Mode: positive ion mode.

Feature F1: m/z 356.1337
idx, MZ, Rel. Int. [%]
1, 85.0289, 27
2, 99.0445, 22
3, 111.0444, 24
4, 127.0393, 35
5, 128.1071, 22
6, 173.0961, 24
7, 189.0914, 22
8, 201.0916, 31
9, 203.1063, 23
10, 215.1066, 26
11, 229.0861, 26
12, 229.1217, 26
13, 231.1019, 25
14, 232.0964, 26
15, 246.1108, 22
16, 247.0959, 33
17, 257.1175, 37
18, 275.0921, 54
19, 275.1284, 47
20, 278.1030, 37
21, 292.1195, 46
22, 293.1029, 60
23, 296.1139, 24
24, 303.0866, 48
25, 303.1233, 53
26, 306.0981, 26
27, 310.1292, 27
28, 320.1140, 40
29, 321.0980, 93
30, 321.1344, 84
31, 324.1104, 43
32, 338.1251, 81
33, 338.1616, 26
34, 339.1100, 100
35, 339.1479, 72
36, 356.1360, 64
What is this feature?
The ion is C16H22NO8+. Estimated probability 0.94. tR 194 s.
Fragment ions: 356.1360 precursor | 338.1251 C16H20NO7+ (loss of H2O) | 321.0980 C16H17O7+ (loss of H2O + NH3) | 320.1140 C16H18NO6+ (loss of 2 H2O) | 310.1292 C15H20NO6+ (loss of CH2O2) | 306.0981 C15H16NO6+ (loss of CH6O2) | 303.0866 C16H15O6+ (loss of 2 H2O + NH3) | 296.1139 C14H18NO6+ (loss of C2H4O2) | 293.1029 C15H17O6+ (loss of CH5NO2) | 292.1195 C15H18NO5+ (loss of CH2O2 + H2O) | 278.1030 C14H16NO5+ (loss of C2H6O3) | 275.0921 C15H15O5+ (loss of CH7NO3) | 231.1019 C14H15O3+ | 229.0861 C14H13O3+ | 215.1066 C14H15O2+ | 201.0916 C13H13O2+ | 189.0914 C12H13O2+ | 173.0961 C12H13O+ | 127.0393 C6H7O3+ | 111.0444 C6H7O2+ | 99.0445 C5H7O2+ | 85.0289 C4H5O2+

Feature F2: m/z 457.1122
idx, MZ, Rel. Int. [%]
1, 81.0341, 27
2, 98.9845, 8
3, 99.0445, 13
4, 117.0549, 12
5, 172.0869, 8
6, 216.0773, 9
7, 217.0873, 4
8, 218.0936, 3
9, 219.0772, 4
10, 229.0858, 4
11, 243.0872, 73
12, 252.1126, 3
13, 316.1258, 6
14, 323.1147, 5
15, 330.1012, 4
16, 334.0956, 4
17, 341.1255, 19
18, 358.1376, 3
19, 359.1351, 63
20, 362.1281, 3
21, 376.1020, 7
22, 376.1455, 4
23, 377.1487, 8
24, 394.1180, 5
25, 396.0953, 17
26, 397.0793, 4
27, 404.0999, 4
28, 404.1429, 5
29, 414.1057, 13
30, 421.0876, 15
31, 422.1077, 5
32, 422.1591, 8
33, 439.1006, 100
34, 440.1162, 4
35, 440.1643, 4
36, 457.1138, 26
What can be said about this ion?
Likely flavin mononucleotide, Cc1cc2nc3c(O)nc(=O)nc-3n(CC(O)C(O)C(O)COP(=O)(O)O)c2cc1C (C17H21N4O9P, [M+H]+). Estimated probability 0.86. tR 193 s.
Fragment ions: 457.1138 precursor | 414.1057 C16H21N3O8P+ (loss of HNCO) | 397.0793 C16H18N2O8P+ (loss of CH4N2O) | 396.0953 C16H19N3O7P+ (loss of CH3NO2) | 359.1351 C17H19N4O5+ (piece *CC(O)C(O)C(O)Cn1c2nc(=O)nc(O)c-2nc2cc(C)c(C)cc21) | 334.0956 C15H17N3O4P+ | 243.0872 C11H15O6+ | 216.0773 C11H10N3O2+ | 172.0869 C10H10N3+ | 117.0549 C5H9O3+ | 99.0445 C5H7O2+ | 98.9845 H4O4P+ | 81.0341 C5H5O+
Ranked candidates for C17H21N4O9P [M+H]+: flavin mononucleotide, Cc1cc2nc3c(O)nc(=O)nc-3n(CC(O)C(O)C(O)COP(=O)(O)O)c2cc1C, p=0.86 | Cc1cc2nc3c(=O)[nH]c(=O)nc-3n(CC(O)C(OP(=O)(O)O)C(O)CO)c2cc1C, p=0.03 | something else, p=0.11

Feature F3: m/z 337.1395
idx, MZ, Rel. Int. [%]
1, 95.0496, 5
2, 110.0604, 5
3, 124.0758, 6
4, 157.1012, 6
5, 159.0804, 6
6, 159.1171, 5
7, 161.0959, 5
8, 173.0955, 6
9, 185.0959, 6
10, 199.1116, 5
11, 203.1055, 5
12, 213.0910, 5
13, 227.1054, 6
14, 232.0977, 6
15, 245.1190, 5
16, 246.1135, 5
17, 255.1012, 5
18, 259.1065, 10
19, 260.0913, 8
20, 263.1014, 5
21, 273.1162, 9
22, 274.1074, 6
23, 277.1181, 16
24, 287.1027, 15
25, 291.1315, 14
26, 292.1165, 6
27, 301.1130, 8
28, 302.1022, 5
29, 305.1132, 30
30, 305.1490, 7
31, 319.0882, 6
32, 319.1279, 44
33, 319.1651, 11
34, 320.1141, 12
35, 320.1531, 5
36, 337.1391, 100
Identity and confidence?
The ion is C16H21N2O6+. Estimated probability 0.95. tR 199 s.
Fragment ions: 337.1391 precursor | 320.1141 C16H18NO6+ (loss of NH3) | 305.1132 C15H17N2O5+ (loss of CH4O) | 302.1022 C16H16NO5+ (loss of H2O + NH3) | 287.1027 C15H15N2O4+ (loss of CH6O2) | 277.1181 C14H17N2O4+ (loss of C2H4O2) | 274.1074 C15H16NO4+ (loss of CH5NO2) | 259.1065 C11H17NO6+• | 246.1135 C14H16NO3+ (loss of C2H5NO3) | 245.1190 C15H17O3+ (loss of CH4N2O3) | 232.0977 C13H14NO3+ | 213.0910 C14H13O2+ | 199.1116 C14H15O+ | 185.0959 C13H13O+ | 161.0959 C11H13O+ | 159.1171 C12H15+ | 159.0804 C11H11O+ | 157.1012 C12H13+ | 124.0758 C7H10NO+ | 110.0604 C6H8NO+ | 95.0496 C6H7O+

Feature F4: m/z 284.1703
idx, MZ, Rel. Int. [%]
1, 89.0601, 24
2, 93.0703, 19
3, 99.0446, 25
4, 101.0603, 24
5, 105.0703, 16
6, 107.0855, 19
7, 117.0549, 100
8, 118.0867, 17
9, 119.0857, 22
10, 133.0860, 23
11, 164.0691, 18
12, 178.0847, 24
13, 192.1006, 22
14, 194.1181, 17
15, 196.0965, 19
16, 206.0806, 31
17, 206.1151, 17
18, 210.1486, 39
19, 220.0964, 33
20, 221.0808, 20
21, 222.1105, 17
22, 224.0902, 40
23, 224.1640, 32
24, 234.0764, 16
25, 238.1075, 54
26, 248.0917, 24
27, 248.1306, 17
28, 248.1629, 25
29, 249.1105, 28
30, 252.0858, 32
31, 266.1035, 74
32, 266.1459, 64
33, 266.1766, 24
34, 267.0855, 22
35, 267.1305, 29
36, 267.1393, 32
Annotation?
C11H26NO7+; most likely C11H22O7 as [M+NH4]+. No structure assigned. tR 204 s.

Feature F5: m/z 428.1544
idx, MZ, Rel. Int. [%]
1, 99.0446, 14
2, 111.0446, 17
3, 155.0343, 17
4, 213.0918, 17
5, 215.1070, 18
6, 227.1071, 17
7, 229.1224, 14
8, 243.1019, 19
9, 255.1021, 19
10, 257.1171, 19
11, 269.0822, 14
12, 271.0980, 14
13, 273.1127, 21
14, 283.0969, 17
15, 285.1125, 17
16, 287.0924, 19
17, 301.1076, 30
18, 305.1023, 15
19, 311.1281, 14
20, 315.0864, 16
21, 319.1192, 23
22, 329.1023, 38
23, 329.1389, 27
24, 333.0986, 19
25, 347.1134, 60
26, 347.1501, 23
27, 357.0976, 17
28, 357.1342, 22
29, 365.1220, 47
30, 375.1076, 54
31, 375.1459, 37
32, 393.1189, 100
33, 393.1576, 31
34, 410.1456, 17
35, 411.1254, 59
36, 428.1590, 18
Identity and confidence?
C19H26NO10+; most likely C19H22O10 as [M+NH4]+. No structure assigned. Estimated probability 0.88. tR 201 s.
Fragment ions: 428.1590 precursor | 410.1456 C19H24NO9+ (loss of H2O) | 393.1189 C19H21O9+ (loss of H2O + NH3) | 375.1076 C19H19O8+ (loss of 2 H2O + NH3) | 357.0976 C19H17O7+ (loss of H9NO3) | 347.1134 C18H19O7+ (loss of CH7NO3) | 333.0986 C17H17O7+ (loss of C2H9NO3) | 329.1023 C18H17O6+ (loss of CH9NO4) | 319.1192 C17H19O6+ | 315.0864 C17H15O6+ | 305.1023 C16H17O6+ | 301.1076 C17H17O5+ | 287.0924 C16H15O5+ | 285.1125 C17H17O4+ | 283.0969 C17H15O4+ | 273.1127 C16H17O4+ | 271.0980 C16H15O4+ | 269.0822 C16H13O4+ | 257.1171 C16H17O3+ | 255.1021 C16H15O3+ | 243.1019 C15H15O3+ | 229.1224 C15H17O2+ | 227.1071 C15H15O2+ | 215.1070 C14H15O2+ | 213.0918 C14H13O2+ | 155.0343 C7H7O4+ | 111.0446 C6H7O2+ | 99.0446 C5H7O2+

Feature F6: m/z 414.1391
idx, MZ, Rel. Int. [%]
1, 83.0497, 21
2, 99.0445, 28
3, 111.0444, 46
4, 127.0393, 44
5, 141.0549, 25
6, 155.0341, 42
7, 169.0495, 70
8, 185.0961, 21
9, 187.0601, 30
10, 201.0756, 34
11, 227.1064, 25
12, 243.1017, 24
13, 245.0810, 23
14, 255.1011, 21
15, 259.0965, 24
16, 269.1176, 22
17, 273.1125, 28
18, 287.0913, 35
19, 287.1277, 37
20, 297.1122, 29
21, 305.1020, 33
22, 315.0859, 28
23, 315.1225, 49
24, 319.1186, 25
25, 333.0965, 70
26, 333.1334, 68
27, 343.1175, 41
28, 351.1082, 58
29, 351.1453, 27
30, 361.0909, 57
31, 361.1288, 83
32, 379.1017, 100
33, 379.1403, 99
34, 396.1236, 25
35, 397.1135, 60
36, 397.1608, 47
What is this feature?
C18H24NO10+; most likely C18H20O10 as [M+NH4]+. No structure assigned. Estimated probability 0.86. tR 195 s.
Fragment ions: 397.1135 C18H21O10+ (loss of NH3) | 351.1082 C17H19O8+ (loss of CH5NO2) | 319.1186 C17H19O6+ (loss of CH5NO4) | 305.1020 C16H17O6+ | 287.1277 C17H19O4+ | 287.0913 C16H15O5+ | 273.1125 C16H17O4+ | 269.1176 C17H17O3+ | 259.0965 C15H15O4+ | 245.0810 C14H13O4+ | 243.1017 C15H15O3+ | 227.1064 C15H15O2+ | 201.0756 C9H13O5+ | 187.0601 C8H11O5+ | 185.0961 C13H13O+ | 169.0495 C8H9O4+ | 155.0341 C7H7O4+ | 141.0549 C7H9O3+ | 127.0393 C6H7O3+ | 111.0444 C6H7O2+ | 99.0445 C5H7O2+ | 83.0497 C5H7O+

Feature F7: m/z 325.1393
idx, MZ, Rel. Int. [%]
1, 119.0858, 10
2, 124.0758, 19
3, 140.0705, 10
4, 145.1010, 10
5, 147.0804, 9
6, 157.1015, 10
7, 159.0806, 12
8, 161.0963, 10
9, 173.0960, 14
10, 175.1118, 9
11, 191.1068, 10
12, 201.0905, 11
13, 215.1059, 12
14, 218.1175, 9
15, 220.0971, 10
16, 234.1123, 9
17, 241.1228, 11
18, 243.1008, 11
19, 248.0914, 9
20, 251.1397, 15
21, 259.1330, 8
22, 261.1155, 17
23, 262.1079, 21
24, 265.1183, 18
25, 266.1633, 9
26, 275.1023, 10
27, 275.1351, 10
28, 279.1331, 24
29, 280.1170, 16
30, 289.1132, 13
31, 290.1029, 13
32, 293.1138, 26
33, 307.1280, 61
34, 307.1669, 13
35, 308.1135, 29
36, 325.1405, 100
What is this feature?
The ion is C15H21N2O6+. Estimated probability 0.99. tR 197 s.
Fragment ions: 325.1405 precursor | 308.1135 C15H18NO6+ (loss of NH3) | 293.1138 C14H17N2O5+ (loss of CH4O) | 290.1029 C15H16NO5+ (loss of H2O + NH3) | 265.1183 C13H17N2O4+ (loss of C2H4O2) | 262.1079 C14H16NO4+ (loss of CH5NO2) | 251.1397 C13H19N2O3+ (loss of C2H2O3) | 234.1123 C13H16NO3+ (loss of C2H5NO3) | 220.0971 C12H14NO3+ | 218.1175 C13H16NO2+ | 191.1068 C12H15O2+ | 175.1118 C12H15O+ | 173.0960 C12H13O+ | 161.0963 C11H13O+ | 159.0806 C11H11O+ | 157.1015 C12H13+ | 147.0804 C10H11O+ | 145.1010 C11H13+ | 140.0705 C7H10NO2+ | 124.0758 C7H10NO+ | 119.0858 C9H11+

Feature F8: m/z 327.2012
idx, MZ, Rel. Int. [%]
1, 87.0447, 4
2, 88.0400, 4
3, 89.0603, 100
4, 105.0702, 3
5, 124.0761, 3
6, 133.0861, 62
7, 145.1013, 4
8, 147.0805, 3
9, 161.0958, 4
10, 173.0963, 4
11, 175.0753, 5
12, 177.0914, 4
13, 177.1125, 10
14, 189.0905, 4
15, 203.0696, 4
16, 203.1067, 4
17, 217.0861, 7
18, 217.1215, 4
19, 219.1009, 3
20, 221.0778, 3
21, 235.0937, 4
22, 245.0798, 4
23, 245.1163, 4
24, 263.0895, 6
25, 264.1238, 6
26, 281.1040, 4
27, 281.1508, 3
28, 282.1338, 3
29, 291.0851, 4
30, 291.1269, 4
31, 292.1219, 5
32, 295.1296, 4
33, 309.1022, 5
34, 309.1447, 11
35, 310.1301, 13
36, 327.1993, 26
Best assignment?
[M+H]+ of C14H30O8; a weak lead is heptaethylene glycol, OCCOCCOCCOCCOCCOCCOCCO or something close to it. Estimated probability 0.69. tR 198 s.
Fragment ions: 327.1993 precursor | 177.1125 C8H17O4+ | 177.0914 C11H13O2+ | 175.0753 C11H11O2+ | 173.0963 C12H13O+ | 161.0958 C11H13O+ | 133.0861 C6H13O3+ | 89.0603 C4H9O2+
Ranked candidates for C14H30O8 [M+H]+: heptaethylene glycol, OCCOCCOCCOCCOCCOCCOCCO, p=0.14 | something else, p=0.86

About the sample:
Source given for the study: environmental samples
MS platform: Q Exactive
Preparation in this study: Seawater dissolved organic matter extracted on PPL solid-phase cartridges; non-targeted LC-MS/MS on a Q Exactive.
Extract: PPL solid-phase extraction
Setting: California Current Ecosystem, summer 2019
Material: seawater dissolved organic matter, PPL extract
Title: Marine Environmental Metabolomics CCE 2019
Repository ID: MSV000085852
